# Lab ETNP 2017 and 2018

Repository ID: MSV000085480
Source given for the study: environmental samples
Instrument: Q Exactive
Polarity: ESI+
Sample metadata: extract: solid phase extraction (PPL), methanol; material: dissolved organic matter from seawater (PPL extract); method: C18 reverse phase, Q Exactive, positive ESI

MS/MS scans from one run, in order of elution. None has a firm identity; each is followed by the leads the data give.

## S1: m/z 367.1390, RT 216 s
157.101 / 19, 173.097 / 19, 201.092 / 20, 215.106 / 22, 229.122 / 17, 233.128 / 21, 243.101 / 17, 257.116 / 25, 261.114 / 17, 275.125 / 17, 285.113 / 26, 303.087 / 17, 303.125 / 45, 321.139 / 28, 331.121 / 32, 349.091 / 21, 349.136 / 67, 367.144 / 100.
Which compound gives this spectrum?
Likely formula C18H22O8 ([M+H]+, ion C18H23O8+).

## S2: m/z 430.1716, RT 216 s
87.044 / 29 (C4H7O2+), 89.060 / 28 (C4H9O2+), 133.086 / 27 (C6H13O3+), 243.101 / 28, 271.097 / 26 (C16H15O4+), 285.112 / 30 (C17H17O4+), 289.108 / 29 (C16H17O5+), 303.123 / 45 (C17H19O5+), 331.118 / 78 (C18H19O6+ (CH9NO4 lost)), 349.091 / 30 (C17H17O8+ (C2H11NO2 lost)), 349.129 / 82 (C18H21O7+ (CH7NO3 lost)), 359.113 / 49 (C19H19O7+ (H9NO3 lost)), 367.100 / 26, 367.141 / 34, 377.123 / 96 (C19H21O8+ (2 H2O + NH3 lost)), 395.095 / 27, 395.136 / 100, 413.150 / 29.
Which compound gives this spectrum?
Likely formula C19H24O10 ([M+NH4]+, ion C19H28NO10+).

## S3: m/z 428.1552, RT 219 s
255.103 / 23 (C16H15O3+), 257.118 / 30 (C16H17O3+), 273.113 / 23 (C16H17O4+), 301.108 / 35 (C17H17O5+), 301.144 / 23 (C18H21O4+), 319.118 / 31 (C17H19O6+), 329.106 / 39, 329.133 / 37, 347.113 / 72 (C18H19O7+ (CH7NO3 lost)), 347.150 / 37, 357.100 / 25, 357.133 / 24, 365.122 / 46, 375.107 / 59, 375.146 / 52, 393.113 / 100, 393.157 / 52, 411.126 / 63.
What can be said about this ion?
The ion is C19H26NO10+.

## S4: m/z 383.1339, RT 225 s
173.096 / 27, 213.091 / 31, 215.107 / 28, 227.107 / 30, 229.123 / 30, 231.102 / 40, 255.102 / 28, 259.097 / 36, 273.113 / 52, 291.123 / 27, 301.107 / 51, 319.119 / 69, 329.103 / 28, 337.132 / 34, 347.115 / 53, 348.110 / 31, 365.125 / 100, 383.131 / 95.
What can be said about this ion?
Neutral losses: 3 H2O to 329.103, CH2O2 + H2O to 319.119.

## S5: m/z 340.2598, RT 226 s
79.054 / 1, 96.081 / 24 (C6H10N+), 97.065 / 1, 113.107 / 12 (C6H13N2+), 114.091 / 25 (C6H12NO+), 115.075 / 1, 208.181 / 1, 209.165 / 56 (C12H21N2O+), 226.192 / 7 (C12H24N3O+), 227.176 / 24 (C12H23N2O2+), 228.160 / 2, 322.129 / 1, 322.249 / 100 (C18H32N3O2+ (H2O lost)), 340.260 / 86 (C18H34N3O3+ precursor).
Best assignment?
Likely O=C1CCCCCNC(=O)CCCCCNC(=O)CCCCCN1 (C18H33N3O3, [M+H]+).
Chance of each structure for C18H33N3O3 [M+H]+: 75% O=C1CCCCCNC(=O)CCCCCNC(=O)CCCCCN1; 25% other

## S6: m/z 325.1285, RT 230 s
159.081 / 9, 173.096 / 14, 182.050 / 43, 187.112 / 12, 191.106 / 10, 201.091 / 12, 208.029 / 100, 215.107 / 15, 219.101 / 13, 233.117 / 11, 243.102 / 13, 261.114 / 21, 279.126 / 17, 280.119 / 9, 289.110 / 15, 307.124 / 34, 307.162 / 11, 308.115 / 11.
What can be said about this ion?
Likely formula C16H20O7 ([M+H]+, ion C16H21O7+).

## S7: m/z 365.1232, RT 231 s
199.112 / 16 (C14H15O+), 213.091 / 15 (C14H13O2+), 227.107 / 17 (C15H15O2+), 241.086 / 14 (C15H13O3+), 241.121 / 13, 255.101 / 16 (C16H15O3+), 259.097 / 14 (C15H15O4+), 273.114 / 16, 283.098 / 15 (C17H15O4+ (CH6O4 lost)), 283.130 / 15, 301.109 / 30, 301.146 / 22, 319.121 / 24, 329.140 / 22, 333.145 / 23, 347.118 / 41, 347.158 / 48, 365.124 / 100 (C18H21O8+ precursor).
Which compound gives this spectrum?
Ion formula probably C18H21O8+.

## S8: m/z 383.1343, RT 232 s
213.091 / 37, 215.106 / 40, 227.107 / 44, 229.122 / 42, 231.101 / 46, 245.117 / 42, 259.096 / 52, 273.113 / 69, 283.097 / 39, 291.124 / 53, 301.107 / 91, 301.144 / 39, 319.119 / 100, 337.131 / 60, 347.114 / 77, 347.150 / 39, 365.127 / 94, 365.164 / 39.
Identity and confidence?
Neutral losses: 2 H2O to 347.114, CH2O2 + H2O to 319.119.

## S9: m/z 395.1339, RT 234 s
199.112 / 17 (C14H15O+), 215.107 / 21 (C14H15O2+), 241.123 / 17 (C16H17O2+), 257.117 / 21 (C16H17O3+), 271.097 / 19 (C16H15O4+), 271.132 / 16 (C17H19O3+), 285.113 / 31 (C17H17O4+), 303.124 / 22 (C17H19O5+ (C2H4O4 lost)), 313.108 / 29 (C18H17O5+ (CH6O4 lost)), 313.144 / 24, 331.119 / 41, 331.156 / 28, 349.131 / 34, 359.113 / 26 (C19H19O7+ (2 H2O lost)), 359.152 / 23, 377.129 / 48, 377.167 / 24, 395.134 / 100 (C19H23O9+ precursor).
What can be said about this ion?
Likely formula C19H22O9 ([M+H]+, ion C19H23O9+).

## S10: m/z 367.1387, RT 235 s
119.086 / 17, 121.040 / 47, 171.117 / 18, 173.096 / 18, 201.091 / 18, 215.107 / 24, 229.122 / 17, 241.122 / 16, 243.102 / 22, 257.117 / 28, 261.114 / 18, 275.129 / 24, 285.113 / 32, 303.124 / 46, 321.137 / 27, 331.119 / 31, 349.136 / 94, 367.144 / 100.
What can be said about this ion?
Fragments with one fitting formula: 171.117 C13H15+, 119.086 C9H11+.

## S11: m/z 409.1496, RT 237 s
211.113 / 19 (C15H15O+), 239.107 / 19 (C16H15O2+), 253.123 / 20 (C17H17O2+), 257.117 / 22 (C16H17O3+), 281.117 / 19 (C18H17O3+), 283.133 / 17 (C18H19O3+), 285.113 / 25 (C17H17O4+), 299.129 / 34 (C18H19O4+), 303.125 / 18, 317.140 / 20, 327.125 / 32, 345.097 / 18 (C18H17O7+ (C2H8O2 lost)), 345.135 / 41, 363.148 / 25, 373.128 / 41 (C20H21O7+ (2 H2O lost)), 391.143 / 64, 392.134 / 19, 409.151 / 100 (C20H25O9+ precursor).
What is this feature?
The ion is C20H25O9+.

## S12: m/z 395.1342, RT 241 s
215.107 / 19 (C14H15O2+), 227.107 / 20 (C15H15O2+), 229.123 / 19 (C15H17O2+), 239.108 / 20 (C16H15O2+), 241.122 / 21 (C16H17O2+), 243.102 / 24 (C15H15O3+), 257.118 / 19 (C16H17O3+), 285.113 / 37 (C17H17O4+), 303.124 / 22 (C17H19O5+ (C2H4O4 lost)), 313.108 / 32 (C18H17O5+ (CH6O4 lost)), 313.144 / 24, 331.119 / 48, 349.131 / 32, 359.112 / 32, 359.150 / 20, 377.121 / 51, 377.165 / 29, 395.135 / 100 (C19H23O9+ precursor).
Annotation?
Likely formula C19H22O9 ([M+H]+, ion C19H23O9+).

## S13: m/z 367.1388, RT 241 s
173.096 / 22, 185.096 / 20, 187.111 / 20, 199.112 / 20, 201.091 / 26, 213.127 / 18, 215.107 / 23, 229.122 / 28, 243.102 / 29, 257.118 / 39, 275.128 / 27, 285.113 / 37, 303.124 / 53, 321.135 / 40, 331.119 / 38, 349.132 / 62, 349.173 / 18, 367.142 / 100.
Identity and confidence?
Neutral losses: CH2O2 + H2O to 303.124.

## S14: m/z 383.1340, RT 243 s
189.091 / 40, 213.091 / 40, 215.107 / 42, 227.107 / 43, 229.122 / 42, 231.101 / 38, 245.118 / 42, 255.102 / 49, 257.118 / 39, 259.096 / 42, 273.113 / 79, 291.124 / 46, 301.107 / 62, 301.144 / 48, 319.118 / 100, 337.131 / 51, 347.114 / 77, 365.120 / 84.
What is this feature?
Neutral losses: CH2O2 + H2O to 319.118.

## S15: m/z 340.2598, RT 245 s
87.044 / 23 (C4H7O2+), 89.060 / 28, 100.112 / 21 (C6H14N+), 103.039 / 77 (C4H7O3+), 114.092 / 11 (C6H12NO+), 133.086 / 26, 147.065 / 13, 213.196 / 21 (C12H25N2O+), 262.108 / 11, 276.124 / 20, 294.135 / 16, 304.120 / 14, 305.102 / 13, 305.139 / 10, 322.129 / 42, 322.249 / 44 (C18H32N3O2+ (H2O lost)), 323.113 / 15, 340.258 / 100 (C18H34N3O3+ precursor).
Identity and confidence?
Ion formula probably C18H34N3O3+.

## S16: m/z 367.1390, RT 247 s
171.117 / 22 (C13H15+), 173.096 / 28 (C12H13O+), 201.091 / 23 (C13H13O2+), 215.107 / 37 (C14H15O2+), 229.122 / 27 (C15H17O2+), 243.102 / 32 (C15H15O3+), 257.118 / 38 (C16H17O3+), 261.113 / 28 (C15H17O4+), 275.129 / 32 (C16H19O4+ (C2H4O4 lost)), 285.113 / 43 (C17H17O4+ (CH6O4 lost)), 289.111 / 21, 303.124 / 63 (C17H19O5+ (CH2O2 + H2O lost)), 317.114 / 27, 321.135 / 37, 331.119 / 42, 335.123 / 28, 349.132 / 76, 367.141 / 100 (C18H23O8+ precursor).
Which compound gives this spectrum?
Likely formula C18H22O8 ([M+H]+, ion C18H23O8+).

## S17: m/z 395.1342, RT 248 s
157.102 / 20 (C12H13+), 211.148 / 26 (C16H19+), 215.107 / 21 (C14H15O2+), 227.107 / 19 (C15H15O2+), 243.102 / 19 (C15H15O3+), 257.118 / 25 (C16H17O3+), 285.113 / 29 (C17H17O4+), 303.124 / 27, 313.107 / 30 (C18H17O5+ (CH6O4 lost)), 313.144 / 28, 331.119 / 42 (C18H19O6+ (CH2O2 + H2O lost)), 331.156 / 25, 349.126 / 32, 359.110 / 30, 359.155 / 25, 377.120 / 47, 377.174 / 30, 395.134 / 100 (C19H23O9+ precursor).
Best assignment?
Likely formula C19H22O9 ([M+H]+, ion C19H23O9+).

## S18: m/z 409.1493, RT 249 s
239.108 / 21 (C16H15O2+), 241.124 / 19, 243.102 / 18 (C15H15O3+), 253.122 / 18 (C17H17O2+), 257.118 / 19 (C16H17O3+), 271.133 / 21 (C17H19O3+), 281.118 / 21 (C18H17O3+), 285.113 / 24 (C17H17O4+), 299.128 / 32 (C18H19O4+), 301.144 / 20 (C18H21O4+), 303.124 / 20 (C17H19O5+), 317.139 / 23 (C18H21O5+ (C2H4O4 lost)), 327.123 / 30 (C19H19O5+ (CH6O4 lost)), 345.135 / 39, 363.146 / 31, 373.128 / 42 (C20H21O7+ (2 H2O lost)), 391.141 / 73, 409.151 / 100 (C20H25O9+ precursor).
Identity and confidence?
The ion is C20H25O9+.

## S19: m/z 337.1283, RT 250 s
157.101 / 16 (C12H13+), 171.117 / 16 (C13H15+), 189.091 / 18 (C12H13O2+), 199.112 / 18 (C14H15O+), 203.107 / 19 (C13H15O2+), 213.090 / 15 (C14H13O2+), 217.122 / 15 (C14H17O2+), 227.107 / 20 (C15H15O2+), 231.101 / 16, 245.117 / 22 (C15H17O3+ (C2H4O4 lost)), 273.113 / 35 (C16H17O4+ (CH2O2 + H2O lost)), 273.149 / 18, 291.125 / 28, 301.108 / 22, 301.145 / 20, 319.121 / 52, 319.160 / 23, 337.130 / 100 (C17H21O7+ precursor).
What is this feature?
Ion formula probably C17H21O7+.

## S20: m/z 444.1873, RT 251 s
257.118 / 24, 299.128 / 35 (C18H19O4+), 301.144 / 24 (C18H21O4+), 303.122 / 24 (C17H19O5+), 317.139 / 38 (C18H21O5+), 327.123 / 36 (C19H19O5+), 335.113 / 23 (C17H19O7+), 345.134 / 72 (C19H21O6+ (CH9NO4 lost)), 363.107 / 29, 363.144 / 71 (C19H23O7+ (CH7NO3 lost)), 373.129 / 44 (C20H21O7+ (H9NO3 lost)), 381.112 / 30, 381.160 / 33, 391.091 / 26, 391.139 / 85 (C20H23O8+ (2 H2O + NH3 lost)), 409.111 / 33, 409.155 / 100, 427.167 / 32.
What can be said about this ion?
Likely formula C20H26O10 ([M+NH4]+, ion C20H30NO10+).

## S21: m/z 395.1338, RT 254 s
199.112 / 20 (C14H15O+), 201.091 / 22 (C13H13O2+), 227.108 / 20 (C15H15O2+), 243.101 / 21 (C15H15O3+), 285.113 / 35 (C17H17O4+), 285.149 / 21, 289.108 / 20 (C16H17O5+), 303.124 / 23 (C17H19O5+ (C2H4O4 lost)), 313.108 / 27 (C18H17O5+ (CH6O4 lost)), 313.145 / 27, 331.119 / 41 (C18H19O6+ (CH2O2 + H2O lost)), 331.156 / 33, 349.130 / 28, 359.110 / 30, 359.154 / 28, 377.121 / 52, 377.172 / 32, 395.133 / 100 (C19H23O9+ precursor).
Which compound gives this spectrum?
Likely formula C19H22O9 ([M+H]+, ion C19H23O9+).

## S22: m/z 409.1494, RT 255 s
109.065 / 17 (C7H9O+), 215.107 / 16 (C14H15O2+), 239.108 / 18 (C16H15O2+), 253.123 / 21 (C17H17O2+), 255.139 / 16 (C17H19O2+), 257.116 / 18, 281.117 / 18 (C18H17O3+), 283.133 / 16 (C18H19O3+), 285.113 / 25 (C17H17O4+), 299.128 / 26 (C18H19O4+), 317.140 / 17, 327.124 / 35 (C19H19O5+ (CH6O4 lost)), 331.119 / 17, 345.134 / 38 (C19H21O6+ (CH2O2 + H2O lost)), 363.144 / 30 (C19H23O7+ (CH2O2 lost)), 373.130 / 38 (C20H21O7+ (2 H2O lost)), 391.141 / 56, 409.150 / 100 (C20H25O9+ precursor).
Identity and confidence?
The ion is C20H25O9+.

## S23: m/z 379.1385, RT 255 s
157.101 / 14 (C12H13+), 199.112 / 15 (C14H15O+), 225.128 / 12 (C16H17O+), 227.107 / 18 (C15H15O2+), 241.123 / 18 (C16H17O2+), 255.102 / 15 (C16H15O3+), 269.118 / 20 (C17H17O3+), 273.113 / 13 (C16H17O4+), 287.129 / 23 (C17H19O4+ (C2H4O4 lost)), 297.113 / 18 (C18H17O4+ (CH6O4 lost)), 315.124 / 28 (C18H19O5+ (CH2O2 + H2O lost)), 315.160 / 15, 333.135 / 27, 343.120 / 18, 343.151 / 15, 361.131 / 43, 361.171 / 22, 379.140 / 100 (C19H23O8+ precursor).
What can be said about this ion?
The ion is C19H23O8+.

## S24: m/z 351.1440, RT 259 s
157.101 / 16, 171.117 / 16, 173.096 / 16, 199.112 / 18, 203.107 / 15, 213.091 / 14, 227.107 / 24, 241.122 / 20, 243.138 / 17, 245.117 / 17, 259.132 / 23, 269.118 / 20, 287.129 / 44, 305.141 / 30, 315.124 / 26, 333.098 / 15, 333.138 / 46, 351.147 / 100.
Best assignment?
Neutral losses: CH2O2 + H2O to 287.129. Fragments with one fitting formula: 171.117 C13H15+, 157.101 C12H13+.

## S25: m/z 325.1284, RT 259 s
145.101 / 19 (C11H13+), 159.117 / 17 (C12H15+), 173.096 / 29 (C12H13O+), 187.112 / 19 (C13H15O+), 191.107 / 18 (C12H15O2+), 201.091 / 22 (C13H13O2+), 215.107 / 29 (C14H15O2+), 217.123 / 24 (C14H17O2+), 219.101 / 28 (C13H15O3+), 233.117 / 27 (C14H17O3+ (C2H4O4 lost)), 243.102 / 28 (C15H15O3+ (CH6O4 lost)), 243.138 / 17, 261.112 / 44 (C15H17O4+ (CH2O2 + H2O lost)), 279.124 / 34 (C15H19O5+ (CH2O2 lost)), 289.108 / 28 (C16H17O5+ (2 H2O lost)), 307.121 / 48, 307.159 / 26, 325.127 / 100 (C16H21O7+ precursor).
Best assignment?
Likely formula C16H20O7 ([M+H]+, ion C16H21O7+).
